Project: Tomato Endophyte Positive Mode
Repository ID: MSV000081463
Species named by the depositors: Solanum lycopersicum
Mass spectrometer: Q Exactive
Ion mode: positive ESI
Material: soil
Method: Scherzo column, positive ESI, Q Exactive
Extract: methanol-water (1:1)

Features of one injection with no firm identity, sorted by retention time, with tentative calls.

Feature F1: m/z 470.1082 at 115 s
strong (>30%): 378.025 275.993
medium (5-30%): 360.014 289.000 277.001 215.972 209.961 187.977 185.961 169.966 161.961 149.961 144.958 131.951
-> Reads as iron adduct ion (FeC16H30O12+). (p = 0.87)

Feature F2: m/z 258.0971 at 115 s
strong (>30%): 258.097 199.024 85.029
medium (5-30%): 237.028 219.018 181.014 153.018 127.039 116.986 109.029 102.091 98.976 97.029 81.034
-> Best ion formula, uncertain: C11H16NO6+. (p = 0.78).
Fragment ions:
- 81.034: C5H5O+
- 85.029: C4H5O2+
- 97.029: C5H5O2+
- 102.091: C5H12NO+
- 109.029: C6H5O2+
- 127.039: C6H7O3+
- 153.018: C7H5O4+
- 181.014: C8H5O5+ (loss of C3H11NO)
- 199.024: C8H7O6+ (loss of C3H9N)
- 258.097: C11H16NO6+ precursor

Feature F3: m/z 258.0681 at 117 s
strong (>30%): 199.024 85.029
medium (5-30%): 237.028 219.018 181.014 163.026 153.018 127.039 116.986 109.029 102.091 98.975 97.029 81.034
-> No annotation.

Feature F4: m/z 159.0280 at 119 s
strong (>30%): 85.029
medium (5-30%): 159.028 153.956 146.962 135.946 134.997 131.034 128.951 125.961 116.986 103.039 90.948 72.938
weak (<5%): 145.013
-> Likely inorganic or metal-containing ion. A better scan would help confirm this. (p = 0.78)

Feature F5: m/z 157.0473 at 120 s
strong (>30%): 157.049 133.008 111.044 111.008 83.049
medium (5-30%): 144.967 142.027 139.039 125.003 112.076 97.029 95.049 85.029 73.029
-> C7H9O4+; most likely C7H8O4 as [M+H]+. No structure assigned. (p = 0.77).
Fragment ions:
- 73.029: C3H5O2+ (loss of C4H4O2)
- 83.049: C5H7O+ (loss of C2H2O3)
- 85.029: C4H5O2+ (loss of C3H4O2)
- 95.049: C6H7O+ (loss of CH2O3)
- 97.029: C5H5O2+ (loss of C2H4O2)
- 111.008: C5H3O3+ (loss of C2H6O)
- 111.044: C6H7O2+ (loss of CH2O2)
- 139.039: C7H7O3+ (loss of H2O)
- 142.027: C6H6O4+•
- 157.049: C7H9O4+ precursor

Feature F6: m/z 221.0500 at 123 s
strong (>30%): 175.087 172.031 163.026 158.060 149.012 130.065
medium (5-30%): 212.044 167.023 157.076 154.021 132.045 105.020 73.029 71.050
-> Small ions: 157.076 C10H9N2+, 130.065 C9H8N+, 73.029 C3H5O2+, 71.050 C4H7O+.

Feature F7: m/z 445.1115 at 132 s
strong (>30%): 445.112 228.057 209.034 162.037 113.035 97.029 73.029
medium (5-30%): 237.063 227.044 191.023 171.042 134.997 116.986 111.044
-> Small ions: 113.035 C4H5N2O2+, 111.044 C6H7O2+, 97.029 C5H5O2+, 73.029 C3H5O2+.

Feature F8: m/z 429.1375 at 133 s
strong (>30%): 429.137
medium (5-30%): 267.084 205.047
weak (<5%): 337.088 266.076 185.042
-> Tentatively COc1cc(C(O)C(O)CO)cc(OC)c1OC1OC(CO)C(O)C(O)C1O or a related isomer (C17H26O11, [M+Na]+). Class: Organooxygen compounds. (p = 0.69).
Structure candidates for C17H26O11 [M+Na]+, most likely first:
- COc1cc(C(O)C(O)CO)cc(OC)c1OC1OC(CO)C(O)C(O)C1O: 0.69
- not listed: 0.31
Fragment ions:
- 185.042: C6H10NaO5+
- 205.047: C9H10NaO4+
- 266.076: C11H15NaO6+•
- 267.084: C11H16NaO6+
- 429.137: C17H26NaO11+ precursor

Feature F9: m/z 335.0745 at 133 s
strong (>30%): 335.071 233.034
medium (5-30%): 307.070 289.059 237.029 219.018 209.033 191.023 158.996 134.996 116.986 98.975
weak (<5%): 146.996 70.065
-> Likely metal adduct ion. (p = 0.53)

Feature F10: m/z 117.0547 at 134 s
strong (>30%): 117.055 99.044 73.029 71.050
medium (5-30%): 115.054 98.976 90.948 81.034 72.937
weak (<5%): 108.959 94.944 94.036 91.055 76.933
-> C5H9O3+; most likely C5H8O3 as [M+H]+. No structure assigned. (p = 0.73).
Fragment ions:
- 71.050: C4H7O+ (loss of CH2O2)
- 73.029: C3H5O2+ (loss of C2H4O)
- 81.034: C5H5O+ (loss of 2 H2O)
- 99.044: C5H7O2+ (loss of H2O)
- 117.055: C5H9O3+ precursor

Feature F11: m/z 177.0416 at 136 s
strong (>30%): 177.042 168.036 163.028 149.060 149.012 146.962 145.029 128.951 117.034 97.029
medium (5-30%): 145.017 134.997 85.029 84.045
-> Reads as calcium adduct ion (CaC3H11N3O3+). (p = 0.53)

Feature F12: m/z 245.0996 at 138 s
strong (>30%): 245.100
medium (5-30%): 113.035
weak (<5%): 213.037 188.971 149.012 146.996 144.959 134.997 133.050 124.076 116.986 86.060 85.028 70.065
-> Ranked ion formulas (unconfirmed): C7H13N6O4+ (score 0.31, explains 58%). Small ions: 113.035 C4H5N2O2+, 70.065 C4H8N+.

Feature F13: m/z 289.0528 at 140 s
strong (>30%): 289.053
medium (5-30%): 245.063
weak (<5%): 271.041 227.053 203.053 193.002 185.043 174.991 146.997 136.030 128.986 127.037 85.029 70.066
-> Neutral losses: CO2 to 245.063, C3H2O3 to 203.053. Small ions: 85.029 C4H5O2+, 70.066 C4H8N+.

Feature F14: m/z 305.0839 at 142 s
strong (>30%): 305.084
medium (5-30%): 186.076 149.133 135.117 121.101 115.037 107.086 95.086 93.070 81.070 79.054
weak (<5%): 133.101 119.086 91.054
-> C10H18NaO9+; most likely C10H18O9 as [M+Na]+. No structure assigned. A better scan would help confirm this. (p = 0.90).
Fragment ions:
- 79.054: C6H7+
- 81.070: C6H9+
- 91.054: C7H7+
- 93.070: C7H9+
- 95.086: C7H11+
- 107.086: C8H11+
- 115.037: C3H8NaO3+
- 119.086: C9H11+
- 305.084: C10H18NaO9+ precursor

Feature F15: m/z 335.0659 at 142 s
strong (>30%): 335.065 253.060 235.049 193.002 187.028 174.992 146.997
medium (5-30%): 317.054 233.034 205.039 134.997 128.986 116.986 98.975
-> Likely metal adduct ion. (p = 0.87)
